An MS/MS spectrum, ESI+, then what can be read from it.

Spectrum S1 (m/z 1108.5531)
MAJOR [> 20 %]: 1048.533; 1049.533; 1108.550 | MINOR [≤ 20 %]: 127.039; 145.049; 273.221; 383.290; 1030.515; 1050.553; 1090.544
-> Best ion formula, uncertain: C52H86NO24+. This ion alone may not settle the call. (p = 0.67). Retention 156 s.
Annotated peaks: m/z 127.039 C6H7O3+; m/z 145.049 C6H9O4+; m/z 273.221 C19H29O+; m/z 1030.515 C47H82O24+•; m/z 1048.533 C50H82NO22+ loss of C2H4O2; m/z 1050.553 C50H84NO22+ loss of C2H2O2; m/z 1090.544 C52H84NO23+ loss of H2O; m/z 1108.550 C52H86NO24+ precursor

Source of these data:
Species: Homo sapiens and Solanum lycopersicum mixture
MS platform: maXis
Run details: extract: 70/30 methanol/water, SPE Oasis HLB; material: mixture of human serum (NIST SRM 1950), human fecal extracts and tomato seedling extract; serum percent: 0
Title: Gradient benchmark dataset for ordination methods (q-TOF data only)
